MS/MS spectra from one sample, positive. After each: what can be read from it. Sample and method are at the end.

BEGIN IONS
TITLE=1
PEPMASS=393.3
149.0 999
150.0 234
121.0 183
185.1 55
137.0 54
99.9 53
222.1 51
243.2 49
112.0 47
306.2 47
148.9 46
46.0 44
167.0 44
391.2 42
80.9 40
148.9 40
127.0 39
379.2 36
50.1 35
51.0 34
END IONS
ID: Best ion formula, uncertain: C22H42NaO4+. This scan alone may not settle the call. It comes off at 8.0 min.

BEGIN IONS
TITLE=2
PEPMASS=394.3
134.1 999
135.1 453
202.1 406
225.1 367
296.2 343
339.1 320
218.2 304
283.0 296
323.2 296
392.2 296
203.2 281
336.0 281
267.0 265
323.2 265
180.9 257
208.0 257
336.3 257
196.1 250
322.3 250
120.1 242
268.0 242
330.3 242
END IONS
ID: Best ion formula, uncertain: C28H44N+. This scan alone may not settle the call. It comes off at 8.8 min.

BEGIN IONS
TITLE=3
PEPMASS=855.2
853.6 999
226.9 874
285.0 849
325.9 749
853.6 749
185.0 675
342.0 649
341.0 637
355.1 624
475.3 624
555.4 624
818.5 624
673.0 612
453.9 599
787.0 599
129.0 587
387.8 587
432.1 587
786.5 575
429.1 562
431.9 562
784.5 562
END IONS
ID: Likely siloxane background ion. This scan alone may not settle the call. (p = 0.88). It comes off at 8.3 min.

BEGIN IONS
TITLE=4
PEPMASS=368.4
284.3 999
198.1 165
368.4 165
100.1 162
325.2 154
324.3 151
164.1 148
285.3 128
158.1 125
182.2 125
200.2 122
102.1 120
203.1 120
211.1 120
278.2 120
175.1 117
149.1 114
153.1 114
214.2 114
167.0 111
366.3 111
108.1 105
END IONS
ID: Best ion formula, uncertain: C23H46NO2+. It comes off at 8.6 min.

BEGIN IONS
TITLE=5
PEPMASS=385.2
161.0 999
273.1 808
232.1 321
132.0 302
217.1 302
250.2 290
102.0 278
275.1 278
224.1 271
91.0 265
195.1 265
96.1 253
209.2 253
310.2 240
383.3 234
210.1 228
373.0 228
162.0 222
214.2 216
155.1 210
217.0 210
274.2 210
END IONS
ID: Best ion formula, uncertain: C19H37N4S2+. This scan alone may not settle the call. It comes off at 8.3 min.

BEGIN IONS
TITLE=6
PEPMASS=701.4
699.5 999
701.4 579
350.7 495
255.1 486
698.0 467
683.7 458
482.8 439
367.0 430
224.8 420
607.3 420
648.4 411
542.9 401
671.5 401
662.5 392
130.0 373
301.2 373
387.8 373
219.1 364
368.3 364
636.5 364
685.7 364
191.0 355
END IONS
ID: Best ion formula, uncertain: C42H63KO4P+. This ion alone may not settle the call. It comes off at 8.0 min.

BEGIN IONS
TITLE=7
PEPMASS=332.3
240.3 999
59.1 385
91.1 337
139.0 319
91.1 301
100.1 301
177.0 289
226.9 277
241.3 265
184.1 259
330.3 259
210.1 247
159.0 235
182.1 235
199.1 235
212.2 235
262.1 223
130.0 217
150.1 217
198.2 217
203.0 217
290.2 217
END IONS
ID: [M]+ of C23H42N; a weak lead is Benzyl-dimethyl-tetradecylammonium, CCCCCCCCCCCCCC[N+](C)(C)Cc1ccccc1 or something close to it. It comes off at 9.0 min.

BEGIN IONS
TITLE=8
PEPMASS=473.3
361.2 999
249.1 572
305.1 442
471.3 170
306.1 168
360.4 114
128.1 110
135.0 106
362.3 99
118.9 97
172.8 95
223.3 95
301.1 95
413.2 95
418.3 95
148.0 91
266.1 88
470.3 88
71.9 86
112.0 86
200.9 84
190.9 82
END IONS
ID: Ion C29H46O3P+, likely [M+H]+ of C29H45O3P; structure open. Likely class: Benzene and substituted derivatives. This scan alone may not settle the call. (p = 0.84). It comes off at 8.0 min.
Ranked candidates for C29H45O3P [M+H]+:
- CC(C)(C)c1ccc(OP(C)(=O)Oc2ccc(C(C)(C)C)cc2C(C)(C)C)c(C(C)(C)C)c1: 20%
- bis(2,4-ditert-butylphenyl) methyl phosphite, COP(Oc1ccc(C(C)(C)C)cc1C(C)(C)C)Oc1ccc(C(C)(C)C)cc1C(C)(C)C: 11%
- Cc1cc(C(C)(C)C)c(OP(O)Oc2ccc(C(C)(C)C)cc2C(C)(C)C)c(C(C)(C)C)c1: 9%
- not listed: 60%

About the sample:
Mass spectrometer: maXis
Study design: A library of known pharmacologically active compounds was pooled by plate row and analysed by LC-MS/MS to build reference spectra for a spectral library. Each run holds a pool of compounds from one library stock plate, with no biological comparison.
Extract: methanol
Dose: 10 µM
Run type: standard
Dataset: NIH Pharmacologically Active Library
